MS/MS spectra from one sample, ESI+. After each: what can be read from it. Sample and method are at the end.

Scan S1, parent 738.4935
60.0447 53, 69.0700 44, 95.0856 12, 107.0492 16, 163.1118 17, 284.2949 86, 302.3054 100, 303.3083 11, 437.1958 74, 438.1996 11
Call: Candidate ion formulas, none certain: C44H68NO8+ (86% of fragment height). If right, neutral C44H67NO8, [M+H]+. Assuming C44H68NO8+: assigned ions: 437.1958 C26H29O6+, 302.3054 C18H40NO2+, 284.2949 C18H38NO+, 163.1118 C11H15O+, 107.0492 C7H7O+, 95.0856 C7H11+, 69.0700 C5H9+, 60.0447 C2H6NO+. Retention 6.4 min.

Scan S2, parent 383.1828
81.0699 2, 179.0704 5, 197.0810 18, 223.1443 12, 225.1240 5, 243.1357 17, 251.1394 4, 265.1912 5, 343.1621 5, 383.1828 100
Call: Ion formula probably C21H28NaO5+. Estimated probability 0.86. Retention 4.3 min.
Peaks: 81.0699 C6H9+ | 179.0704 C10H11O3+ | 197.0810 C10H13O4+ (C11H15NaO lost) | 243.1357 C14H20NaO2+ (C7H8O3 lost) | 383.1828 C21H28NaO5+ (precursor)

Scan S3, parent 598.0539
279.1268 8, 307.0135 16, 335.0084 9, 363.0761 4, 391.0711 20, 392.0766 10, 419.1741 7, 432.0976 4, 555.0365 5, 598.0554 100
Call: Unassigned. Retention 5.4 min.

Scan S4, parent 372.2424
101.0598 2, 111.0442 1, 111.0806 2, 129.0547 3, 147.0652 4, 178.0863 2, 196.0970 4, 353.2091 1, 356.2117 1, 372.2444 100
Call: By mass alone: 147.0652 C6H11O4+, 129.0547 C6H9O3+, 111.0806 C7H11O+, 111.0442 C6H7O2+, 101.0598 C5H9O2+. Retention 6.2 min.

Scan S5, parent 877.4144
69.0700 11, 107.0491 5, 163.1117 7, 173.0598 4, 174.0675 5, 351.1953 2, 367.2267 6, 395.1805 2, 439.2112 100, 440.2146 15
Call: Ion C52H61O12+, likely [2M+H]+ of C26H30O6; structure open. This ion alone may not settle the call. Estimated probability 0.73. Retention 6.0 min.
Peaks: 69.0700 C5H9+ | 107.0491 C7H7O+ | 163.1117 C11H15O+ | 367.2267 C24H31O3+ | 439.2112 C26H31O6+

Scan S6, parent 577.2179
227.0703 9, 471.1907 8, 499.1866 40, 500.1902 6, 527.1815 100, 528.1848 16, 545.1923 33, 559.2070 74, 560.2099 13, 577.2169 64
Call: Ion C31H33N2O9+, likely [M+H]+ of C31H32N2O9; structure open. Estimated probability 0.74. Retention 4.3 min.
Peaks: 227.0703 C14H11O3+ | 471.1907 C28H27N2O5+ (C3H6O4 lost) | 499.1866 C29H27N2O6+ (C2H6O3 lost) | 527.1815 C30H27N2O7+ (CH6O2 lost) | 545.1923 C30H29N2O8+ (CH4O lost) | 559.2070 C31H31N2O8+ (H2O lost) | 577.2169 C31H33N2O9+ (precursor)

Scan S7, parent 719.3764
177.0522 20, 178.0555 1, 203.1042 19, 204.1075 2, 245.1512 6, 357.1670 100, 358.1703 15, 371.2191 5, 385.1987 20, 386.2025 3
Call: Candidate ion formulas, none certain: C40H56NaO10+ (94% of fragment height). If right, neutral C40H56O10, [M+Na]+. Assuming C40H56NaO10+: assigned ions: 385.1987 C21H30NaO5+, 371.2191 C21H32NaO4+, 357.1670 C19H26NaO5+, 245.1512 C14H22NaO2+, 203.1042 C11H16NaO2+, 177.0522 C8H10NaO3+. Retention 4.8 min.

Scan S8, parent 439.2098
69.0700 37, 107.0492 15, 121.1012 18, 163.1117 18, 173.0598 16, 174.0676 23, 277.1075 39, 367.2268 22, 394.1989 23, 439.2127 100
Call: Ion C26H31O6+, likely [M+H]+ of C26H30O6; structure open. Estimated probability 0.87. Retention 5.3 min.
Candidates for C26H30O6 [M+H]+, with the chance of each: CCC(C)C=CC=CC=CC(=O)C=C(O)C1=C2CC3=C(COC(C)C3)C(=O)C2(C)OC1=O (in silico), p=0.10 | something else, p=0.90
Peaks: 69.0700 C5H9+ | 107.0492 C7H7O+ | 121.1012 C9H13+ | 163.1117 C11H15O+ | 173.0598 C11H9O2+ | 174.0676 C11H10O2+• | 277.1075 C15H17O5+ (C11H14O lost) | 367.2268 C24H31O3+ (C2O3 lost) | 439.2127 C26H31O6+ (precursor)

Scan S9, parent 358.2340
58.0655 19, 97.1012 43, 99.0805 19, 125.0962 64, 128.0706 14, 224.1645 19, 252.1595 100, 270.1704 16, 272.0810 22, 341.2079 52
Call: Ion formula probably C17H32N3O5+. A better scan would help confirm this. Estimated probability 0.81. Retention 4.7 min.
Peaks: 58.0655 C3H8N+ | 97.1012 C7H13+ | 99.0805 C6H11O+ | 125.0962 C8H13O+ | 128.0706 C6H10NO2+ | 224.1645 C13H22NO2+ (C4H10N2O3 lost) | 252.1595 C14H22NO3+ (C3H10N2O2 lost) | 270.1704 C14H24NO4+ (C3H8N2O lost) | 341.2079 C17H29N2O5+ (NH3 lost)

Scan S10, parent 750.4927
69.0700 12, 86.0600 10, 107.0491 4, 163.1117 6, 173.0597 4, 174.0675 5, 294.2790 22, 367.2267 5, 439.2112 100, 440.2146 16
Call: By mass alone: 163.1117 C11H15O+, 86.0600 C4H8NO+, 69.0700 C5H9+. Candidate ion formulas, none certain: C45H68NO8+ (89% of fragment height). Retention 6.1 min.

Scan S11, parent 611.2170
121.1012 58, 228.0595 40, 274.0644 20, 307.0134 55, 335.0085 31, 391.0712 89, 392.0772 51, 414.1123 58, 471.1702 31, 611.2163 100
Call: By mass alone: 121.1012 C9H13+. Candidate ion formulas, none certain: C30H35N4O8S+ (100% of fragment height). Retention 4.7 min.

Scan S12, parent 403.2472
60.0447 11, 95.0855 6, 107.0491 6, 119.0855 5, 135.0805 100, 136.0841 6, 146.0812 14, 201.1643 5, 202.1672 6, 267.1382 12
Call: Ion formula probably C24H35O5+. Estimated probability 0.63. Retention 6.1 min.
Peaks: 95.0855 C7H11+ | 107.0491 C7H7O+ | 119.0855 C9H11+ | 135.0805 C9H11O+ | 201.1643 C15H21+

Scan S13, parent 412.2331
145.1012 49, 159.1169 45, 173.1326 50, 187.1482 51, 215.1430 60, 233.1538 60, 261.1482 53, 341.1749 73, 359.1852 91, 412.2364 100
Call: Candidate ion formulas, none certain: C21H34NO7+ (95% of fragment height). Assuming C21H34NO7+: main product ions: 359.1852 C21H27O5+, 341.1749 C21H25O4+, 261.1482 C16H21O3+, 233.1538 C15H21O2+, 215.1430 C15H19O+, 187.1482 C14H19+, 173.1326 C13H17+, 159.1169 C12H15+, 145.1012 C11H13+. Retention 4.3 min.

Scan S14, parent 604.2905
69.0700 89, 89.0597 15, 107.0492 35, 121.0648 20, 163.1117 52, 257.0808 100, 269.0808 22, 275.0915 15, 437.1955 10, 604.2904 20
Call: Candidate ion formulas, none certain: C35H42NO8+ (97% of fragment height). If right, neutral C35H41NO8, [M+H]+. Assuming C35H42NO8+: fragment formulas: 437.1955 C26H29O6+, 275.0915 C15H15O5+, 269.0808 C16H13O4+, 257.0808 C15H13O4+, 163.1117 C11H15O+, 121.0648 C8H9O+, 107.0492 C7H7O+, 69.0700 C5H9+. Retention 6.9 min.

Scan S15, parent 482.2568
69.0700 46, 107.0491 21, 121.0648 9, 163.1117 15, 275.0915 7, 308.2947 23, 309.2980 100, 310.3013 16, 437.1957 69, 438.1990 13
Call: By mass alone: 163.1117 C11H15O+, 121.0648 C8H9O+, 107.0491 C7H7O+, 69.0700 C5H9+. Retention 6.3 min.

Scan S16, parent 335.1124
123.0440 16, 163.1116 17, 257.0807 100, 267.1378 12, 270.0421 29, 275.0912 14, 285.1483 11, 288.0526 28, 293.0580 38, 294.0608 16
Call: Ion C17H19O7+, likely [M+H]+ of C17H18O7; structure open. Retention 5.0 min.

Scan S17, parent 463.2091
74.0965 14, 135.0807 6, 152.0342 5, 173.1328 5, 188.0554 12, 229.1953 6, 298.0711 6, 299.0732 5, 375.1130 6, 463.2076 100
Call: Ion formula probably C26H32NaO6+. This ion alone may not settle the call. Retention 6.3 min.

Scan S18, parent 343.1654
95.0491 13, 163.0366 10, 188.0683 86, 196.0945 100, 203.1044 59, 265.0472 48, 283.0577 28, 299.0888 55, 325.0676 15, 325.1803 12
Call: By mass alone: 95.0491 C6H7O+. Retention 4.2 min.

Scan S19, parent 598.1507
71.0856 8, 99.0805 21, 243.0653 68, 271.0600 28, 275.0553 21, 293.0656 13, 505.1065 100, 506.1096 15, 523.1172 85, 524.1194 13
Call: By mass alone: 99.0805 C6H11O+, 71.0856 C5H11+. Retention 4.9 min.

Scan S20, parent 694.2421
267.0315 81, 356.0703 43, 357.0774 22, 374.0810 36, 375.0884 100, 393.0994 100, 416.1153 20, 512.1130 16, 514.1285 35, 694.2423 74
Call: Candidate ion formulas, none certain: C35H40N3O10S+ (100% of fragment height). Retention 4.5 min.

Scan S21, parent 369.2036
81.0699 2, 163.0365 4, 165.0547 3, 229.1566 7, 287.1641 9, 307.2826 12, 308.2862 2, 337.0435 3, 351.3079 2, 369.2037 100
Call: Ion C21H30NaO4+, likely [M+Na]+ of C21H30O4; structure open. Estimated probability 0.92. Retention 6.1 min.
Peaks: 81.0699 C6H9+ | 163.0365 C7H8NaO3+ | 165.0547 C9H9O3+ | 229.1566 C14H22NaO+ (C7H8O3 lost) | 287.1641 C18H23O3+ (C3H7NaO lost) | 369.2037 C21H30NaO4+ (precursor)

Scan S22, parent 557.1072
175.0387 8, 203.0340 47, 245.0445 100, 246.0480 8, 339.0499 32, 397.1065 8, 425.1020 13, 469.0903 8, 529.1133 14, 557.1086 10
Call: Ion C30H21O11+, likely [M+H]+ of C30H20O11; structure open. Estimated probability 0.85. Retention 4.6 min.
Peaks: 175.0387 C10H7O3+ | 203.0340 C11H7O4+ | 245.0445 C13H9O5+ | 339.0499 C18H11O7+ | 397.1065 C25H17O5+ (C5H4O6 lost) | 425.1020 C26H17O6+ (C4H4O5 lost) | 529.1133 C29H21O10+ (CO lost) | 557.1086 C30H21O11+ (precursor)

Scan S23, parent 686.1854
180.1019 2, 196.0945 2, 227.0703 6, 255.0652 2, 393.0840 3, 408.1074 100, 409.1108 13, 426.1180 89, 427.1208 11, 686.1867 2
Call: Candidate ion formulas, none certain: C29H37NO16P+ (100% of fragment height); C36H32NO13+ (100% of fragment height). Retention 4.4 min.

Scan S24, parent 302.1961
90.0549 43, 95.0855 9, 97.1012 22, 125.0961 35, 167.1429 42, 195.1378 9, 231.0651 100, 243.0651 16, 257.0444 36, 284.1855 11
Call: Ion C15H28NO5+, likely [M+H]+ of C15H27NO5; structure open. Class: Carboxylic acids and derivatives. Estimated probability 0.94. Retention 4.2 min.
Peaks: 90.0549 C3H8NO2+ | 95.0855 C7H11+ | 97.1012 C7H13+ | 125.0961 C8H13O+ (C7H15NO4 lost) | 167.1429 C11H19O+ (C4H9NO4 lost) | 195.1378 C12H19O2+ (C3H9NO3 lost) | 284.1855 C15H26NO4+ (H2O lost)

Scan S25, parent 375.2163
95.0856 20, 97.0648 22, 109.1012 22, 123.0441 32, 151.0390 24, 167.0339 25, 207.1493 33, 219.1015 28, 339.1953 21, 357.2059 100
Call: Ion C22H31O5+, likely [M+H]+ of C22H30O5; structure open. Estimated probability 0.88. Retention 5.1 min.
Peaks: 95.0856 C7H11+ | 97.0648 C6H9O+ | 109.1012 C8H13+ | 123.0441 C7H7O2+ | 151.0390 C8H7O3+ | 167.0339 C8H7O4+ | 219.1015 C13H15O3+ (C9H16O2 lost) | 339.1953 C22H27O3+ (2 H2O lost) | 357.2059 C22H29O4+ (H2O lost)

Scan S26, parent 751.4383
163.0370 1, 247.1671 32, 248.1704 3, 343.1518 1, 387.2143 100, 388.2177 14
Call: Candidate ion formulas, none certain: C42H64NaO10+ (92% of fragment height). Retention 4.5 min.

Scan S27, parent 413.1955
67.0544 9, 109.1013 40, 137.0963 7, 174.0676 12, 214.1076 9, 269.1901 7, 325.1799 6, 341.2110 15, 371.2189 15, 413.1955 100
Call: Ion C24H29O6+, likely [M+H]+ of C24H28O6; structure open. Estimated probability 0.79. Retention 5.5 min.
Peaks: 67.0544 C5H7+ | 109.1013 C8H13+ | 137.0963 C9H13O+ | 174.0676 C11H10O2+• | 269.1901 C19H25O+ (C5H4O5 lost) | 325.1799 C21H25O3+ (C3H4O3 lost) | 341.2110 C22H29O3+ (C2O3 lost) | 413.1955 C24H29O6+ (precursor)

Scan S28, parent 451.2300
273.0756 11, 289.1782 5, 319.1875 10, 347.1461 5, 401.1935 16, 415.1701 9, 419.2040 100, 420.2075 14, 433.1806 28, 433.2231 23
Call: Neutral losses: CH4O to 419.2040, C5H8O4 to 319.1875. Retention 4.2 min.

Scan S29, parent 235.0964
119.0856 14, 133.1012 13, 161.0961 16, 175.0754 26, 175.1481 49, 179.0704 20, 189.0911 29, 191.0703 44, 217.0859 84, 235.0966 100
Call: Ion C13H15O4+, likely [M+H]+ of C13H14O4; structure open. Estimated probability 0.81. Retention 5.8 min.
Peaks: 119.0856 C9H11+ (C4H4O4 lost) | 133.1012 C10H13+ (C3H2O4 lost) | 161.0961 C11H13O+ (C2H2O3 lost) | 175.0754 C11H11O2+ (C2H4O2 lost) | 179.0704 C10H11O3+ (C3H4O lost) | 189.0911 C12H13O2+ (CH2O2 lost) | 191.0703 C11H11O3+ (C2H4O lost) | 217.0859 C13H13O3+ (H2O lost) | 235.0966 C13H15O4+ (precursor)

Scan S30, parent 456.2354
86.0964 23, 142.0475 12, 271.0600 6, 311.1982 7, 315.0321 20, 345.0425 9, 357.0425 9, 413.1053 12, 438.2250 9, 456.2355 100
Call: Ion C24H35NNaO6+, likely [M+Na]+ of C24H35NO6; structure open. Retention 5.4 min.

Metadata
Species: Alternaria
MS platform: Q Exactive
Study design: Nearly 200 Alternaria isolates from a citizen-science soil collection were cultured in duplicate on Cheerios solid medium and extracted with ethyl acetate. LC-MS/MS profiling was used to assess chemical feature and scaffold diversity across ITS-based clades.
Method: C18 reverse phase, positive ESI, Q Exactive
Material: fungal culture extract
Time: 3 weeks
Extract: ethyl acetate
Title: Chemical and Genetic Fungal Diversity
Repository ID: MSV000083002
